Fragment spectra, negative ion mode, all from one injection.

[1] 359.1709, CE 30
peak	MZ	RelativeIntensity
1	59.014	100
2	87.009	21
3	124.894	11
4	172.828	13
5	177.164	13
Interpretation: Best ion formula, uncertain: C17H27O8-. Elutes at 112 s.
Assigned peaks: 59.014 C2H3O2-; 87.009 C3H3O3-; 177.164 C13H21-

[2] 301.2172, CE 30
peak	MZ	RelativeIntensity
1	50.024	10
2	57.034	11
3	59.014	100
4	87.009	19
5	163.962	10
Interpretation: Best ion formula, uncertain: C20H29O2-. Possibly formed in the source. The spectrum may be mixed. Elutes at 112 s.
Assigned peaks: 57.034 C3H5O-; 59.014 C2H3O2-

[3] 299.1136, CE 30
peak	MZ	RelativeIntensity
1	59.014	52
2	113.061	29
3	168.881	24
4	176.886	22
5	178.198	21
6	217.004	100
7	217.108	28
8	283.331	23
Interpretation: Best ion formula, uncertain: C14H19O7-. This ion alone may not settle the call. The spectrum may be mixed. Elutes at 112 s.

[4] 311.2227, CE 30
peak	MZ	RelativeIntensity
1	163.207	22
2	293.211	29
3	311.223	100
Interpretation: Ion formula C18H31O4-; adduct and structure open. This scan alone may not settle the call. The spectrum may be mixed. Elutes at 112 s.

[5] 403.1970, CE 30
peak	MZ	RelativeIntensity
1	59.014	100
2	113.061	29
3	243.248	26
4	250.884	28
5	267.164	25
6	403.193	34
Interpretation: Ion formula C19H31O9-; adduct and structure open. This scan alone may not settle the call. Elutes at 112 s.
Assigned peaks: 59.014 C2H3O2-; 113.061 C6H9O2-; 403.193 precursor

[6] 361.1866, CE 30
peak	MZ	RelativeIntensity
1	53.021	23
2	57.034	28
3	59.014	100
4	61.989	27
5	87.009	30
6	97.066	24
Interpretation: Best ion formula, uncertain: C17H29O8-. The spectrum may be mixed. Elutes at 112 s.
Assigned peaks: 57.034 C3H5O-; 59.014 C2H3O2-; 87.009 C3H3O3-; 97.066 C6H9O-

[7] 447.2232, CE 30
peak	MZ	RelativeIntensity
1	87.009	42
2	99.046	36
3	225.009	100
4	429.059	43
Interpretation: Ion formula C21H35O10-; adduct and structure open. This scan alone may not settle the call. Much of the strong signal is not assigned to this ion. The spectrum may be mixed. Elutes at 112 s.

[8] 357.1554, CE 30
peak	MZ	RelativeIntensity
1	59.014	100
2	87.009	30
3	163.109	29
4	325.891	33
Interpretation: Best ion formula, uncertain: C17H25O8-. The spectrum may be mixed. Elutes at 112 s.
Assigned peaks: 59.014 C2H3O2-; 87.009 C3H3O3-

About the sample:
Sample origin: Caenorhabditis elegans
Instrument: Thermo Orbitrap ID-X Tribrid
Method: negative mode lipidomics, C18
Time: day 1 adult
Medium: NGM plates with OP50, 51 mM NaCl
Material: whole worms (day 1 adults)
Genotype: wild type
Sample: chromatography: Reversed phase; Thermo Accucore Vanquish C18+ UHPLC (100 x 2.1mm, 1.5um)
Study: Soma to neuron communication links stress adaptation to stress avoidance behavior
